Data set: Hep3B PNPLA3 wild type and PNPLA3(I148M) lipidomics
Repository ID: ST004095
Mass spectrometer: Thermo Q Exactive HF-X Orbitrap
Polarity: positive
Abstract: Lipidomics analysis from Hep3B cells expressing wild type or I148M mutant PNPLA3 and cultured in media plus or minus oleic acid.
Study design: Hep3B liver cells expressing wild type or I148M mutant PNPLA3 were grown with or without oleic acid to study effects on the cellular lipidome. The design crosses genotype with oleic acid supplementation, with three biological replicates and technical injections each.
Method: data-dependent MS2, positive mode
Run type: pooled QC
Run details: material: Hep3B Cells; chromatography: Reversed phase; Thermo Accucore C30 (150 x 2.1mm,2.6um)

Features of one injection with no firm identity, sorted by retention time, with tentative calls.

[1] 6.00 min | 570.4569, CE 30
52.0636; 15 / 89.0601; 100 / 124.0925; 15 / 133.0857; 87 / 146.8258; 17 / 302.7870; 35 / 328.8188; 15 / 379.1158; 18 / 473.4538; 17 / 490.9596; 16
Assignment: Ion C29H64NO9+, likely [M+NH4]+ of C29H60O9; structure open. A better scan would help confirm this. (p = 0.90).
Structure candidates for C29H60O9 [M+NH4]+, most likely first: CCCCCCCCCCCC(C)OCCOCCOCCOCCOCCOCCOCCOCCO (0.23) | CCCCCCCCCCCCCOCCOCCOCCOCCOCCOCCOCCOCCO (0.13) | CCCCCCCCCCC(CC)OCCOCCOCCOCCOCCOCCOCCOCCO (in silico) (0.03) | CCCCCCC(CCCCCC)OCCOCCOCCOCCOCCOCCOCCOCCO (in silico) (0.03) | none of these (0.58)
Peak assignments: 133.0857 C6H13O3+ | 89.0601 C4H9O2+

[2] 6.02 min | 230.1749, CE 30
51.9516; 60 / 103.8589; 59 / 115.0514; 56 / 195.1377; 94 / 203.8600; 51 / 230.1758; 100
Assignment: Best ion formula, uncertain: C12H24NO3+. The spectrum may be mixed.

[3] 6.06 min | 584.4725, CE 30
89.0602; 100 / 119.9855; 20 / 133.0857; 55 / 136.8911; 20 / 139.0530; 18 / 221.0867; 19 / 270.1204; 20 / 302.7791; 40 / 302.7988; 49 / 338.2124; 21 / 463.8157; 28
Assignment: Best ion formula, uncertain: C30H66NO9+.

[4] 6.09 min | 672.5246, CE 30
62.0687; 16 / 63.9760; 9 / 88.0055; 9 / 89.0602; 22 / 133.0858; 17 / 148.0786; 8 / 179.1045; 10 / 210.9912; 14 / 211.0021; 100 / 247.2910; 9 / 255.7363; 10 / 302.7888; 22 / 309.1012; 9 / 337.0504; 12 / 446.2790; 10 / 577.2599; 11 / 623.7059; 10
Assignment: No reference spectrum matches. Formula: undetermined.

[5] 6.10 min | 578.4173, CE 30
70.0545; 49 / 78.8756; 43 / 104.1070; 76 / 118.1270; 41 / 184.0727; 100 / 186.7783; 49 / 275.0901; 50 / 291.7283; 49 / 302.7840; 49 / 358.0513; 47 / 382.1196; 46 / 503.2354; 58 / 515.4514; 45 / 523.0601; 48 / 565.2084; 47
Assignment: Best ion formula, uncertain: C30H61NO7P+. A better scan would help confirm this. Some main peaks are unassigned, so the spectrum may be mixed.

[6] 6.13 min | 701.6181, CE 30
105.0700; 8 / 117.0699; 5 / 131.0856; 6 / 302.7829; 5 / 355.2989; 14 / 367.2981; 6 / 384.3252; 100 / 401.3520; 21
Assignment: Best ion formula, uncertain: C44H81N2O4+. Likely class: Fatty Acyls. (p = 0.67).
Structure candidates for C44H80N2O4 [M+H]+, most likely first: CCCCCCC(O)CCCCCCCCCCC(=O)NCc1cccc(CNC(=O)CCCCCCCCCCC(O)CCCCCC)c1 (0.32) | none of these (0.68)
Peak assignments: 131.0856 C10H11+ | 117.0699 C9H9+ | 105.0700 C8H9+

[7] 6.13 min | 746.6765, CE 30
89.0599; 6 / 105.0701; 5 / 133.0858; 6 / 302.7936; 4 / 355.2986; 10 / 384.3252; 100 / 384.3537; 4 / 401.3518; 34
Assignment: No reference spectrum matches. Tentative formulas, best first: C46H88N3O4+ (63% of fragment height).

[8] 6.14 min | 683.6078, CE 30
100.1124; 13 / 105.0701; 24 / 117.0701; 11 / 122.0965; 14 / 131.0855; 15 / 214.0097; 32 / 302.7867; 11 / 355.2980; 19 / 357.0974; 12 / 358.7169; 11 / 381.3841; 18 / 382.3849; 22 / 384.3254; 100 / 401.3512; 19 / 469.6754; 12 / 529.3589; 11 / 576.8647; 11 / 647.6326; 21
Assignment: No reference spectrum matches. Formula: undetermined. Mass differences fit HCl to 647.6326.

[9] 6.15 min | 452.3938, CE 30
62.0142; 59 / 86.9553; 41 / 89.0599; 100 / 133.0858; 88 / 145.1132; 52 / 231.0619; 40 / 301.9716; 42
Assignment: Best ion formula, uncertain: C24H54NO6+.

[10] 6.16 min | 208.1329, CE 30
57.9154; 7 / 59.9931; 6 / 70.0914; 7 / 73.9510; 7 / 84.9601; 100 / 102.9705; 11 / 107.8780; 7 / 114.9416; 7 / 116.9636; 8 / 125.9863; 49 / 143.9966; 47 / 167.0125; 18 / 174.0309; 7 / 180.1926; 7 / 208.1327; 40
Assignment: Best ion formula, uncertain: C12H18NO2+. This spectrum alone may not be enough to confirm it. Some main peaks are unassigned, so the spectrum may be mixed. The spectrum may be mixed.

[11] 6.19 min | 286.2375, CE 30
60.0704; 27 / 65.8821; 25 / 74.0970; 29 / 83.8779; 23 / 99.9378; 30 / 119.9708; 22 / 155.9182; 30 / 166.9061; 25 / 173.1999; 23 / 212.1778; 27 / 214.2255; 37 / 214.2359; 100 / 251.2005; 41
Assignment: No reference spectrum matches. Formula: undetermined. Mass differences fit H2O + NH3 to 251.2005.

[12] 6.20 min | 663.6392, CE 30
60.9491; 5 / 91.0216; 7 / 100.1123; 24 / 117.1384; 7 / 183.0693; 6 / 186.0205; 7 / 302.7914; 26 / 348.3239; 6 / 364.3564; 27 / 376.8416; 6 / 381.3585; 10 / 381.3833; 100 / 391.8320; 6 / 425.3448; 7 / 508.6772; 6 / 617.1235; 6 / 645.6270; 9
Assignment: Composition C42H83N2O3+; not identified further. Another ion of the same compound would help confirm this.

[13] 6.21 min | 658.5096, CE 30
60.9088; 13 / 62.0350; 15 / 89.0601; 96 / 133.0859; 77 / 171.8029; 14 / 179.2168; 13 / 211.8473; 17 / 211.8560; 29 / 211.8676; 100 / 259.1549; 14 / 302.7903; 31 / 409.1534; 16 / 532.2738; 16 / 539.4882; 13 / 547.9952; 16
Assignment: Best ion formula, uncertain: C33H72NO11+. A better scan would help confirm this. Some main peaks are unassigned, so the spectrum may be mixed.

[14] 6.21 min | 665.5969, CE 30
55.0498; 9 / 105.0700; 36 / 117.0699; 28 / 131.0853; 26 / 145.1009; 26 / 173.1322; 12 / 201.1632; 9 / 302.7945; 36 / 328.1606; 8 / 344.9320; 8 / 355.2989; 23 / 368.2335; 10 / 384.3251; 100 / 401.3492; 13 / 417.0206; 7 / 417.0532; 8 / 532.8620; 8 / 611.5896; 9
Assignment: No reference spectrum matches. Formula: undetermined.

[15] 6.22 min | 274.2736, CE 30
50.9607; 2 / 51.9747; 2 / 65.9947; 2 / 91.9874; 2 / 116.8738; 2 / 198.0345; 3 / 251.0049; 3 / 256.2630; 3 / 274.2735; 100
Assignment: Best ion formula, uncertain: C16H36NO2+.

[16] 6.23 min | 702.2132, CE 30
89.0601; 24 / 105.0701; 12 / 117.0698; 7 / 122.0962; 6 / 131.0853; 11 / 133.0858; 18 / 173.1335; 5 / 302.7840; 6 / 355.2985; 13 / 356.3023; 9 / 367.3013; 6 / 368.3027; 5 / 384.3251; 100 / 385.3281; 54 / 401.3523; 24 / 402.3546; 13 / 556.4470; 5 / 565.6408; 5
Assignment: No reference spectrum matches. Formula: undetermined. The spectrum may be mixed.

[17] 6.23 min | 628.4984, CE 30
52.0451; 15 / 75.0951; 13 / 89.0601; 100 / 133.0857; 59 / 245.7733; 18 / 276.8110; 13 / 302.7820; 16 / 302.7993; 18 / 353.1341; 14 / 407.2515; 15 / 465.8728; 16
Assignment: Best ion formula, uncertain: C32H70NO10+. (p = 0.69).
Structure candidates for C32H66O10 [M+NH4]+, most likely first: CCCCCCCCCCCCCCOCCOCCOCCOCCOCCOCCOCCOCCOCCO (0.33) | CCCCCCCCOCCOCCOCCOCCOCCOCCOCCOCCOCCOCCCCCC (0.05) | CCCCCCCOCCOCCOCCOCCOCCOCCOCCOCCOCCOCCCCCCC (0.04) | none of these (0.58)
Peak assignments: 133.0857 C6H13O3+ | 89.0601 C4H9O2+

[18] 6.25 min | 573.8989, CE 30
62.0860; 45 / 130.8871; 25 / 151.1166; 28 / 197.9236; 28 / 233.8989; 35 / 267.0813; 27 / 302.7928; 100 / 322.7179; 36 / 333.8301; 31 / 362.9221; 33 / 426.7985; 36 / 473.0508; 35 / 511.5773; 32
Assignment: Likely inorganic or metal-containing ion. (p = 0.65)

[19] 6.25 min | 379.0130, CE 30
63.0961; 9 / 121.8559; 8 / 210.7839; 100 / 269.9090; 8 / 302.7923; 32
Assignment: Likely inorganic or metal-containing ion. (p = 0.65)

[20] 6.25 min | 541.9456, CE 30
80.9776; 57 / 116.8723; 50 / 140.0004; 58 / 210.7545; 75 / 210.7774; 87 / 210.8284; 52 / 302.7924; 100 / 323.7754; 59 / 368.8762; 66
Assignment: Likely inorganic or metal-containing ion. (p = 0.65)

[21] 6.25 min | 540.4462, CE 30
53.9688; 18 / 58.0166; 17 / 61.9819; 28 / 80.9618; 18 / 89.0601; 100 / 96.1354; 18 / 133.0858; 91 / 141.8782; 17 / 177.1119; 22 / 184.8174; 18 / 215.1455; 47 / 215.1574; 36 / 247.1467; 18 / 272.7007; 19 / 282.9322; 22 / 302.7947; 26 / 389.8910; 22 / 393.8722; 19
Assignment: Best ion formula, uncertain: C28H62NO8+. This spectrum alone may not be enough to confirm it. Some main peaks are unassigned, so the spectrum may be mixed.

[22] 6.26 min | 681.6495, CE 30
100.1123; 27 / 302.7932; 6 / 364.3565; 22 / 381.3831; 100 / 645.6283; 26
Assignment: Composition C42H85N2O4+; not identified further.

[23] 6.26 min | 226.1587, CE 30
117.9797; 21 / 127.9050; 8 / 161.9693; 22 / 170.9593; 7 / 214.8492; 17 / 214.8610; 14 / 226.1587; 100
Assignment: Likely inorganic or metal-containing ion. A better scan would help confirm this. (p = 0.78) The spectrum may be mixed.

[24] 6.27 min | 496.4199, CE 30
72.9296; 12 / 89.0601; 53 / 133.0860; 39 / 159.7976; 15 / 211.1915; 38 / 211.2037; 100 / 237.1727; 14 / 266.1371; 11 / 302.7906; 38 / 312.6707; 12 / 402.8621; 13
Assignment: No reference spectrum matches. Formula: undetermined.

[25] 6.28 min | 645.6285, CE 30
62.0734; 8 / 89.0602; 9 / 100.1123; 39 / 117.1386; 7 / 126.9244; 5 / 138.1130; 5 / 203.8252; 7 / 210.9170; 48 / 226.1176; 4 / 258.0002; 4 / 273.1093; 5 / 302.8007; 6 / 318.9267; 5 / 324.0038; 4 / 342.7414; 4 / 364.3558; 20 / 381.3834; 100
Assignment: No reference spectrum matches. Formula: undetermined.
